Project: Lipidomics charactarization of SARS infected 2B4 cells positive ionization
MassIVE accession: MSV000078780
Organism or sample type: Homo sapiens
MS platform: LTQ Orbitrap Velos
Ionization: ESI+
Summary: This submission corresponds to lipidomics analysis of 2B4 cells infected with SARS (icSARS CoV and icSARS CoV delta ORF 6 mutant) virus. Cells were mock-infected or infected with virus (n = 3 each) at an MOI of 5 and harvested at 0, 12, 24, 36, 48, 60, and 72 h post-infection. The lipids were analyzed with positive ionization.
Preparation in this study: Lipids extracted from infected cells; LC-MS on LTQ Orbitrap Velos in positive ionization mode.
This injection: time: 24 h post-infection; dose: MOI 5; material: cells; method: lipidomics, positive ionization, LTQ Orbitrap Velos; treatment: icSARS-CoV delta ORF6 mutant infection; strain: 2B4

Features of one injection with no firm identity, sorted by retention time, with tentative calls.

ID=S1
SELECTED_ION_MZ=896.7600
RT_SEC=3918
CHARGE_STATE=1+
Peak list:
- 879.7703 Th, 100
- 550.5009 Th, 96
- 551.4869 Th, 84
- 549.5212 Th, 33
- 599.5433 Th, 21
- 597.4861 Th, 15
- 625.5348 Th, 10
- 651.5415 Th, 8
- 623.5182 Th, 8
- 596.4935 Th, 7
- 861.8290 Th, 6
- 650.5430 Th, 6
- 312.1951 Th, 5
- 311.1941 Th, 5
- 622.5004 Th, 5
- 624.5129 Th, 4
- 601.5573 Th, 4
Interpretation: Best ion formula, uncertain: C57H102NO6+. This scan alone may not settle the call.

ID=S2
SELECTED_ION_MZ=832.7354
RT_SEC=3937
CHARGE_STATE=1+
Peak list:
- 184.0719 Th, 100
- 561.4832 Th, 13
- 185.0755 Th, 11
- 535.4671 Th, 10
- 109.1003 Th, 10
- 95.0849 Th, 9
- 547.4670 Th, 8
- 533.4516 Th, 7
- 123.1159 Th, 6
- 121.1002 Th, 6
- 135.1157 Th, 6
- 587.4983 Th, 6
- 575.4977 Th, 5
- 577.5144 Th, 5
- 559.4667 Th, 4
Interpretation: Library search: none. No formula scored well. Low-mass fragments fit 135.1157 C10H15+, 123.1159 C9H15+, 121.1002 C9H13+, 109.1003 C8H13+, 95.0849 C7H11+.

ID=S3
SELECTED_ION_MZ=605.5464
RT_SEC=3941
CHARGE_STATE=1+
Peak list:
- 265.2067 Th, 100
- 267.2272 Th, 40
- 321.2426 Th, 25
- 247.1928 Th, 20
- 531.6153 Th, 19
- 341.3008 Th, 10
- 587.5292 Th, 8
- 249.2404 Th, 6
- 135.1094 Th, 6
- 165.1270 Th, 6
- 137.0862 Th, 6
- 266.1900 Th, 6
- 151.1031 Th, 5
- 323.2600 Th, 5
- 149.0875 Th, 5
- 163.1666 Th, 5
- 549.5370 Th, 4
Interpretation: Best ion formula, uncertain: C39H73O4+. This scan alone may not settle the call.

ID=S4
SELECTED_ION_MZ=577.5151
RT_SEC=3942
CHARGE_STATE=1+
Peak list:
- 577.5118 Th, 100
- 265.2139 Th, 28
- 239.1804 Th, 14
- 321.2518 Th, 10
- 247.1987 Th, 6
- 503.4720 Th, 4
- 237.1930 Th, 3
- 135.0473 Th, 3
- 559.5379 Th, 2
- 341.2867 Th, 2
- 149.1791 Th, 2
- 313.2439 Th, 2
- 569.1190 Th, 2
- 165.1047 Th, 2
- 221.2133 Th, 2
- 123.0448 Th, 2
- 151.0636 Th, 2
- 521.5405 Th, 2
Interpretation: Best ion formula, uncertain: C37H69O4+.

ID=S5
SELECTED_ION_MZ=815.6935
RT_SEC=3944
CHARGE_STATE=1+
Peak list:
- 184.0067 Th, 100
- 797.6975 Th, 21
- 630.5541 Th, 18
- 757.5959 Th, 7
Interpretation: Best ion formula, uncertain: C47H96N2O6P+. This scan alone may not settle the call.

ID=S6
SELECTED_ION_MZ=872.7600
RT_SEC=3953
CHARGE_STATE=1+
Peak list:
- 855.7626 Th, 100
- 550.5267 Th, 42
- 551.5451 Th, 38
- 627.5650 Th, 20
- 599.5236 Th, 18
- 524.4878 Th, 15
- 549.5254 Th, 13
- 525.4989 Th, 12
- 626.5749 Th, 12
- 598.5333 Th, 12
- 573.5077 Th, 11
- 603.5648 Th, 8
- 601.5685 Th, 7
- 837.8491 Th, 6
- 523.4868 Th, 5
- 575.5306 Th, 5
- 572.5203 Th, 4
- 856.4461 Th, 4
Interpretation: Best ion formula, uncertain: C55H102NO6+. This scan alone may not settle the call. Confidence 0.71.

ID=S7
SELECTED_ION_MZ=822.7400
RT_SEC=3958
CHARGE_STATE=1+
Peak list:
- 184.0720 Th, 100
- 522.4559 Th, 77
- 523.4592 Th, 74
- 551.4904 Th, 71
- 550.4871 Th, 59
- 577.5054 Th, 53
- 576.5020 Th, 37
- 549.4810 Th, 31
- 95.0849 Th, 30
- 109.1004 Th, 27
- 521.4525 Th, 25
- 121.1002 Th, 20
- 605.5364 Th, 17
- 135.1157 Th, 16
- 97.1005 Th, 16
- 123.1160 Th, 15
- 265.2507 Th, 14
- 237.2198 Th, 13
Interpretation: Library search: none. No formula scored well. Low-mass fragments fit 135.1157 C10H15+, 121.1002 C9H13+, 109.1004 C8H13+, 97.1005 C7H13+, 95.0849 C7H11+.

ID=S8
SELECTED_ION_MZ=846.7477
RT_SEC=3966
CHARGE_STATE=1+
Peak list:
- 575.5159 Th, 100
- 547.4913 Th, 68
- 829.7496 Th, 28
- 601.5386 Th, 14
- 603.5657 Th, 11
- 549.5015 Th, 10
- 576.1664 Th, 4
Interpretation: Composition C53H100NO6+; not identified further. This scan alone may not settle the call.

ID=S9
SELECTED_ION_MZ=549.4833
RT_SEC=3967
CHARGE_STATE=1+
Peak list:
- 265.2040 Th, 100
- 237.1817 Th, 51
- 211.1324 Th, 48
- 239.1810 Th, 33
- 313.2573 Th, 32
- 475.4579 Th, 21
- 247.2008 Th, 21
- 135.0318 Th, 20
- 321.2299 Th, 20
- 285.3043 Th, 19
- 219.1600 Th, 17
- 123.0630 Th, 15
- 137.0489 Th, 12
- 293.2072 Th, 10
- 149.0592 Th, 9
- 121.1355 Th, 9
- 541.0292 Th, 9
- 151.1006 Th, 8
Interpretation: Composition C35H65O4+; not identified further. This scan alone may not settle the call.

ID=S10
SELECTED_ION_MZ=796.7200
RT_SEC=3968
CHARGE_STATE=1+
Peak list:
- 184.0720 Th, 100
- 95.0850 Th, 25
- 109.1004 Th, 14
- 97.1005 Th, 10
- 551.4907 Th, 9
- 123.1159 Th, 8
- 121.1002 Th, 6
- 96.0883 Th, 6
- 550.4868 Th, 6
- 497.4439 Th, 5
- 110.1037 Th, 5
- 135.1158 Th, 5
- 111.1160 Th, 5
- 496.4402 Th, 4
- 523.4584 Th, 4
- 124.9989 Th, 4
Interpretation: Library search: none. No formula scored well. Low-mass fragments fit 123.1159 C9H15+, 121.1002 C9H13+, 109.1004 C8H13+, 97.1005 C7H13+, 95.0850 C7H11+.

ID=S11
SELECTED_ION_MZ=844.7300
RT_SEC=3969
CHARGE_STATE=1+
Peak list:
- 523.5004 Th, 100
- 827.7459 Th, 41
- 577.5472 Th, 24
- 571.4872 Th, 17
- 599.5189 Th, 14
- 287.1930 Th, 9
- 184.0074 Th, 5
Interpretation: Best ion formula, uncertain: C53H98NO6+. This scan alone may not settle the call.

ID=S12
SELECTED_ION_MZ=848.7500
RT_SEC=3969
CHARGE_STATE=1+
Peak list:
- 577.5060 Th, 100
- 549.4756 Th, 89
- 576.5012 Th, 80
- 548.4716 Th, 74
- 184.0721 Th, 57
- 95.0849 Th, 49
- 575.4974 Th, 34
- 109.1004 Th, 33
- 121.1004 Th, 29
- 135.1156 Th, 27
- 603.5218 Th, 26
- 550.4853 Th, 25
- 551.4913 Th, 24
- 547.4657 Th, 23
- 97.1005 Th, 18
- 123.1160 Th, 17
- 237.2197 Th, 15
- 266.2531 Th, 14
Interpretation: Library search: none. No formula scored well. Low-mass fragments fit 135.1156 C10H15+, 121.1004 C9H13+, 109.1004 C8H13+, 97.1005 C7H13+, 95.0849 C7H11+.

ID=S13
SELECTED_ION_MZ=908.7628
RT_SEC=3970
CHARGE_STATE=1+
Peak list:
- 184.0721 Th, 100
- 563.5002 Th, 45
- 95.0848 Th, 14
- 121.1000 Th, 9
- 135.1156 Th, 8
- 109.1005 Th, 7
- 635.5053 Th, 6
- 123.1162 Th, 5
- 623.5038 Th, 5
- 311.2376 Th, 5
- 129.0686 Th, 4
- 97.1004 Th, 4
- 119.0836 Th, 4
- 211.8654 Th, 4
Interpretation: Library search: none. No formula scored well. Low-mass fragments fit 135.1156 C10H15+, 123.1162 C9H15+, 121.1000 C9H13+, 109.1005 C8H13+, 95.0848 C7H11+.

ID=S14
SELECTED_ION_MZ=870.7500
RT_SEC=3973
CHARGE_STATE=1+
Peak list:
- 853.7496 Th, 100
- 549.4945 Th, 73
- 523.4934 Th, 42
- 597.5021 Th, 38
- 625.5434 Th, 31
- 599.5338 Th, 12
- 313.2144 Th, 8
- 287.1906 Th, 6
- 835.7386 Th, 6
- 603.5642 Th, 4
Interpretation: Best ion formula, uncertain: C55H100NO6+. This scan alone may not settle the call.

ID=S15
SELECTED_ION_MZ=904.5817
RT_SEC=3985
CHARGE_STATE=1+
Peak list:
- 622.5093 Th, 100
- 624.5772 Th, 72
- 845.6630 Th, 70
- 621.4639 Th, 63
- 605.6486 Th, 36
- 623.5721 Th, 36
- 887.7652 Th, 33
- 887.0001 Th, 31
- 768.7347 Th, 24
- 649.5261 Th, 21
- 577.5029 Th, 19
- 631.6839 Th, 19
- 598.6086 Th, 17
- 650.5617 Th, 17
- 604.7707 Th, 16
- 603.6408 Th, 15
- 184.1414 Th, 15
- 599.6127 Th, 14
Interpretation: Best ion formula, uncertain: C47H87NO13P+. This scan alone may not settle the call.
